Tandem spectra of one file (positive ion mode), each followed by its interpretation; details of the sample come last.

dict(Spectrum="S1", ParentMz=639.2405, peaks=[(639.2437, 100, "C35H35N4O8+ (precursor)"), (621.2350, 18, "C35H33N4O7+ loss of H2O"), (637.2228, 7), (580.2409, 6, "C34H34N3O6+ loss of CHNO2"), (622.2502, 5), (552.2341, 5), (579.2228, 5, "C33H31N4O6+ loss of C2H4O2"), (536.2360, 4), (517.2044, 4), (595.3511, 4), (494.2545, 3), (611.2513, 3, "C34H35N4O7+ loss of CO"), (553.2119, 3, "C31H29N4O6+ loss of C4H6O2")])
Best ion formula, uncertain: C35H35N4O8+. This spectrum alone may not be enough to confirm it. Retention 1102 s.

dict(Spectrum="S2", ParentMz=613.4738, peaks=[(613.4810, 100, "C39H65O5+ (precursor)"), (335.2538, 26, "C21H35O3+"), (595.4654, 13, "C39H63O4+ loss of H2O"), (259.2014, 10), (261.2179, 7, "C18H29O+"), (337.2675, 7), (596.4695, 6), (109.1003, 6, "C8H13+"), (333.2462, 6), (149.1298, 5), (449.3263, 5, "C27H45O5+"), (336.2621, 5), (161.1352, 5), (489.3535, 5, "C30H49O5+"), (521.4607, 4, "C33H61O4+ loss of C6H4O"), (191.1766, 4), (217.2102, 4), (135.1149, 4, "C10H15+"), (147.1217, 4), (81.0699, 4, "C6H9+"), (177.1679, 4), (596.5271, 4)])
Best ion formula, uncertain: C39H65O5+. Retention 1411 s.

dict(Spectrum="S3", ParentMz=613.4783, peaks=[(613.4794, 100, "C39H65O5+ (precursor)"), (335.2575, 21, "C21H35O3+"), (595.4877, 14), (259.2032, 13, "C18H27O+"), (337.2856, 12, "C25H37+"), (261.2267, 12), (333.2382, 8, "C21H33O3+"), (123.1160, 6, "C9H15+"), (135.1166, 6, "C10H15+"), (299.2507, 6), (203.1782, 6, "C15H23+"), (596.4446, 6), (67.0542, 5, "C5H7+"), (521.4412, 5), (161.1304, 5, "C12H17+"), (336.2838, 5), (595.5997, 5), (147.1257, 5), (215.1804, 5, "C16H23+"), (279.2191, 5, "C14H31O5+"), (135.0790, 5, "C9H11O+"), (285.2401, 5, "C17H33O3+")])
Best ion formula, uncertain: C39H65O5+. A better scan would help confirm this. Retention 1407 s.

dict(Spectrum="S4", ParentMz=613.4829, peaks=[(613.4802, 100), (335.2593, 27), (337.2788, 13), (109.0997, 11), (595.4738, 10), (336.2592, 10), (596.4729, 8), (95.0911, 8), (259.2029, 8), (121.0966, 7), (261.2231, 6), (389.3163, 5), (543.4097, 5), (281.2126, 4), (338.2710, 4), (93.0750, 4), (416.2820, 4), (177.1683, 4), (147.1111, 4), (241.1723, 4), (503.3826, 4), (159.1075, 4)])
Best ion formula, uncertain: C39H65O5+. Retention 1339 s.

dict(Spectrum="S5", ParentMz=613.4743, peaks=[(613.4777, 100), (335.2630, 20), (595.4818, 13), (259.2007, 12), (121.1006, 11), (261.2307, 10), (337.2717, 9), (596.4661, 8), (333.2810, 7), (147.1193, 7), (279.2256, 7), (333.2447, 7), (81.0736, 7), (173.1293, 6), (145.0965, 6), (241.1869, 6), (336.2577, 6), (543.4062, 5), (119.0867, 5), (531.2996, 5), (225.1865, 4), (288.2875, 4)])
Best ion formula, uncertain: C39H65O5+. A better scan would help confirm this. Retention 1340 s.

dict(Spectrum="S6", ParentMz=607.2488, peaks=[(607.2564, 100, "C33H36N4NaO6+ (precursor)"), (547.2288, 5, "C31H32N4NaO4+ loss of C2H4O2"), (548.2570, 3, "C32H35N3NaO4+ loss of CHNO2"), (331.1754, 3), (547.2955, 3), (604.7258, 3)])
Best ion formula, uncertain: C33H36N4NaO6+. A better scan would help confirm this. Retention 1226 s.
Chance of each structure for C33H36N4O6 [M+Na]+: Lumirubin, C=CC1=C(C)C(=Cc2[nH]c(CC3=C(CCC(=O)O)C4(C)CC=C5C(=CC4=N3)NC(=O)C5C)c(CCC(=O)O)c2C)NC1=O: 22% | something else: 78%

dict(Spectrum="S7", ParentMz=429.1555, peaks=[(165.0545, 100, "C9H9O3+"), (181.0820, 62), (179.0342, 58, "C9H7O4+"), (195.0631, 56, "C10H11O4+"), (166.0615, 32), (411.1458, 12, "C23H23O7+ loss of H2O"), (393.1207, 11), (231.0916, 11), (196.0701, 8), (162.1489, 6), (151.0464, 5), (180.0372, 5), (209.0786, 5, "C11H13O4+"), (205.1068, 5, "C9H17O5+"), (182.0993, 4)])
Best ion formula, uncertain: C23H25O8+. Retention 1019 s.

dict(Spectrum="S8", ParentMz=607.2522, peaks=[(607.2512, 100, "C33H36N4NaO6+ (precursor)"), (547.2239, 4, "C32H32N2NaO5+ loss of CH4N2O"), (548.2410, 3), (475.2002, 3), (175.1393, 2)])
Best ion formula, uncertain: C33H36N4NaO6+. Retention 1225 s.
Chance of each structure for C33H36N4O6 [M+Na]+: Lumirubin, C=CC1=C(C)C(=Cc2[nH]c(CC3=C(CCC(=O)O)C4(C)CC=C5C(=CC4=N3)NC(=O)C5C)c(CCC(=O)O)c2C)NC1=O: 30% | something else: 70%

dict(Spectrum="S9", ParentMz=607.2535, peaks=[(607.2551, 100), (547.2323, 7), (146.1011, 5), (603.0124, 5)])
Best ion formula, uncertain: C33H36N4NaO6+. A better scan would help confirm this. Retention 1224 s.

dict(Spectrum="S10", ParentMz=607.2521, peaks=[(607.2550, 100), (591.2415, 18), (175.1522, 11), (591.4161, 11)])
Best ion formula, uncertain: C33H36N4NaO6+. A better scan would help confirm this. Retention 1215 s.

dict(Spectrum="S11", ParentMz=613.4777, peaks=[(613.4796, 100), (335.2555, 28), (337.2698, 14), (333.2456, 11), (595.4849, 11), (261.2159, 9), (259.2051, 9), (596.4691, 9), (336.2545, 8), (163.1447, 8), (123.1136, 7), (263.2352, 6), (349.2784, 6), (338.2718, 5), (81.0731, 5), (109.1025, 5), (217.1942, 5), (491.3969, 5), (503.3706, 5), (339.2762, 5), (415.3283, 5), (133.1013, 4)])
Likely formula C39H64O5 ([M+H]+, ion C39H65O5+). Retention 1409 s.

dict(Spectrum="S12", ParentMz=613.4784, peaks=[(613.4813, 100, "C39H65O5+ (precursor)"), (335.2541, 22, "C21H35O3+"), (595.4731, 14, "C39H63O4+ loss of H2O"), (95.0858, 10, "C7H11+"), (259.2058, 10, "C18H27O+"), (261.2209, 8, "C18H29O+"), (333.2416, 7, "C21H33O3+"), (336.2730, 7), (337.2732, 7, "C21H37O3+"), (133.0981, 6), (596.4724, 6), (81.0716, 6, "C6H9+"), (109.1004, 5, "C8H13+"), (151.1456, 5), (123.1168, 4, "C9H15+"), (503.4384, 4), (135.1182, 4, "C10H15+"), (149.1316, 4, "C11H17+"), (489.3443, 4), (571.4675, 4, "C37H63O4+ loss of C2H2O"), (121.1063, 4), (163.1493, 4, "C12H19+")])
Likely formula C39H64O5 ([M+H]+, ion C39H65O5+). Retention 1410 s.

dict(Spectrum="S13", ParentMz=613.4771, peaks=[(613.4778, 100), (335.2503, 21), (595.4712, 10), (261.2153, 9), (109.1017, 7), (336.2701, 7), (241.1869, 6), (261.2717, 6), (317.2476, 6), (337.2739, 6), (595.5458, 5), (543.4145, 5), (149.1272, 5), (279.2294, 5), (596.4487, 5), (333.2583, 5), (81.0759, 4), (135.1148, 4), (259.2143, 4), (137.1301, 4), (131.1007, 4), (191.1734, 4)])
Best ion formula, uncertain: C39H65O5+. A better scan would help confirm this. Retention 1408 s.

dict(Spectrum="S14", ParentMz=607.2503, peaks=[(607.2551, 100, "C33H36N4NaO6+ (precursor)"), (548.2262, 13), (121.1025, 6, "C9H13+"), (547.2184, 6, "C32H32N2NaO5+ loss of CH4N2O"), (591.2297, 5)])
Best ion formula, uncertain: C33H36N4NaO6+. A better scan would help confirm this. Retention 1217 s.
Chance of each structure for C33H36N4O6 [M+Na]+: Lumirubin, C=CC1=C(C)C(=Cc2[nH]c(CC3=C(CCC(=O)O)C4(C)CC=C5C(=CC4=N3)NC(=O)C5C)c(CCC(=O)O)c2C)NC1=O: 22% | something else: 78%

dict(Spectrum="S15", ParentMz=613.4758, peaks=[(613.4812, 100, "C39H65O5+ (precursor)"), (335.2536, 18), (261.2193, 11, "C18H29O+"), (333.2435, 9, "C21H33O3+"), (595.4733, 9, "C39H63O4+ loss of H2O"), (95.0859, 9, "C7H11+"), (337.2740, 8, "C21H37O3+"), (596.4780, 8), (109.0986, 7), (336.2569, 5), (123.1186, 5, "C9H15+"), (260.2123, 4), (309.2426, 4, "C19H33O3+"), (151.1449, 4), (81.0683, 4, "C6H9+"), (179.1505, 4), (334.2370, 4), (163.1483, 4, "C12H19+"), (259.1961, 4), (161.1408, 4), (336.2998, 4), (279.2011, 3)])
Best ion formula, uncertain: C39H65O5+. A better scan would help confirm this. Retention 1408 s.

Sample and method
Organism: Leucophyllum frutescens
Instrument: micrOTOF-Q II
Material: leaf extract
Setting: non-Australian
Phylogenetic clade: o
Project: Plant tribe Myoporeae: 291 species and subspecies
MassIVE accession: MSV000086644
